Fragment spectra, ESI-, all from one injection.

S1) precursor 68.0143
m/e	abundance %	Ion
50.0038	47	C3N- (H2O lost)
63.9315	3
68.0143	100	C3H2NO- precursor
-> Ion C3H2NO-, likely [M-H]- of C3H3NO; structure open. (p = 0.90). It comes off at 3 s. Energy setting: 77.

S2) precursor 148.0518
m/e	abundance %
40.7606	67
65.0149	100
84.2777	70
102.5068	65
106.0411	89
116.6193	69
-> Ion C7H6N3O-, likely [M-H]- of C7H7N3O; structure open. Some main peaks are unassigned, so the spectrum may be mixed. It comes off at 5 s. Energy setting: 77.

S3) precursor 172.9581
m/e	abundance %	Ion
76.9700	36	CHO2S- (CH4O3S lost)
154.9477	100	C2H3O4S2- (H2O lost)
172.9585	7	C2H5O5S2- precursor
-> Composition C2H5O5S2-; not identified further. This scan alone may not settle the call. (p = 0.91). It comes off at 7 s. Energy setting: 77.

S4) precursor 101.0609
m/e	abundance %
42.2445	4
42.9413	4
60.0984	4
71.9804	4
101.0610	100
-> Composition C5H9O2-; not identified further. This scan alone may not settle the call. It comes off at 2 s. Energy setting: 77.

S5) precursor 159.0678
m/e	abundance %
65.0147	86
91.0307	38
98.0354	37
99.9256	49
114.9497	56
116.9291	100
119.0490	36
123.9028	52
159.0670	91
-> Reads as inorganic or metal-containing ion. (p = 0.80). It comes off at 4 s. Energy setting: 77.

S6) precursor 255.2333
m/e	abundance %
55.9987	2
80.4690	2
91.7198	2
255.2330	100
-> Composition C16H31O2-; not identified further. This scan alone may not settle the call. It comes off at 2 s. Energy setting: 77.

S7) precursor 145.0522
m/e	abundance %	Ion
40.9823	13
52.1582	11
69.2228	12
96.7474	13
97.2363	12
118.0414	100	C6H4N3- (HCN lost)
145.0525	36	C7H5N4- precursor
-> Ion C7H5N4-, likely [M-H]- of C7H6N4; structure open. This scan alone may not settle the call. (p = 0.92). It comes off at 7 s. Energy setting: 77.
Candidates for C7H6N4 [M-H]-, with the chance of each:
pyrido[2,3-d]pyrimidin-4-amine, Nc1ncnc2ncccc12, p=12%
not listed, p=88%

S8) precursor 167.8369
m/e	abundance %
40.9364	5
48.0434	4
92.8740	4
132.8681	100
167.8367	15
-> Reads as inorganic or metal-containing ion. (p = 0.65). It comes off at 6 s. Energy setting: 77.

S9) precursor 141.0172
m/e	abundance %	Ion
59.0139	100	C2H3O2- (C2HF3 lost)
-> Ion formula probably C4H4F3O2-. (p = 0.54). It comes off at 2 s. Energy setting: 77.
Candidates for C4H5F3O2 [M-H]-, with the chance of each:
CCOC(=O)C(F)(F)F, p=27%
not listed, p=73%

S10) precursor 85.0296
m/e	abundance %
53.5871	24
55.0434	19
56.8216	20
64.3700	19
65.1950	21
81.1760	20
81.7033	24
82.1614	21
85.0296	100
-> Composition C4H5O2-; not identified further. This scan alone may not settle the call. Some main peaks are unassigned, so the spectrum may be mixed. It comes off at 6 s. Energy setting: 77.

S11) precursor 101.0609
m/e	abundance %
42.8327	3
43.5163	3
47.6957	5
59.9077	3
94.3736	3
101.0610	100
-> Ion formula probably C5H9O2-. This scan alone may not settle the call. It comes off at 6 s. Energy setting: 77.

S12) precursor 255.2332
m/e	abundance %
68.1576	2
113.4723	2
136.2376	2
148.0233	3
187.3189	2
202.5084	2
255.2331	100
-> Composition C16H31O2-; not identified further. This scan alone may not settle the call. It comes off at 6 s. Energy setting: 77.

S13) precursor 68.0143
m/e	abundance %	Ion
40.0856	4
48.7047	4
50.0038	51	C3N- (H2O lost)
60.9367	4
66.4908	4
68.0144	100	C3H2NO- precursor
-> Ion C3H2NO-, likely [M-H]- of C3H3NO; structure open. (p = 0.90). It comes off at 7 s. Energy setting: 77.

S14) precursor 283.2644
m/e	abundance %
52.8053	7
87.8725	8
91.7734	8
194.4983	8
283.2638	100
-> Composition C18H35O2-; not identified further. This scan alone may not settle the call. It comes off at 4 s. Energy setting: 77.

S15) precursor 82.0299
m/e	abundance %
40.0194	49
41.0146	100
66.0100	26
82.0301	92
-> Composition C4H4NO-; not identified further. Possibly formed in the source. The spectrum may be mixed. It comes off at 5 s. Energy setting: 77.

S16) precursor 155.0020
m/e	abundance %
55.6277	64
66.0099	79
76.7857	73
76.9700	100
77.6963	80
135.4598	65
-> Ion formula probably C3H7O5S-. This scan alone may not settle the call. It comes off at 2 s. Energy setting: 77.

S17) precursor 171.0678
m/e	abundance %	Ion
65.0147	23	C3HN2-
105.0452	15	C6H5N2- (C3H2N2 lost)
130.0421	15	C7H4N3- (C2H3N lost)
144.0578	37	C8H6N3- (HCN lost)
171.0683	100	C9H7N4- precursor
-> Composition C9H7N4-; not identified further. This scan alone may not settle the call. (p = 0.96). It comes off at 4 s. Energy setting: 77.

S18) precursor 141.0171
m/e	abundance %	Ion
59.0139	100	C2H3O2- (C2H3NaO2 lost)
-> Ion formula probably C4H6NaO4-. Another ion of the same compound would help confirm this. (p = 0.79). It comes off at 6 s. Energy setting: 77.

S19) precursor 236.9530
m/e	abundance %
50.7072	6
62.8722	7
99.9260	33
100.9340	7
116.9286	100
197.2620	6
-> Reads as inorganic or metal-containing ion. This scan alone may not settle the call. (p = 0.78). It comes off at 4 s. Energy setting: 77.

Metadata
Organism or sample type: Escherichia coli
Acquired on: Thermo Orbitrap Exploris 240
Sample metadata: material: bacterial cell pellet; strain: clinical isolate; time: 2 h; treatment: untreated growth control
Study: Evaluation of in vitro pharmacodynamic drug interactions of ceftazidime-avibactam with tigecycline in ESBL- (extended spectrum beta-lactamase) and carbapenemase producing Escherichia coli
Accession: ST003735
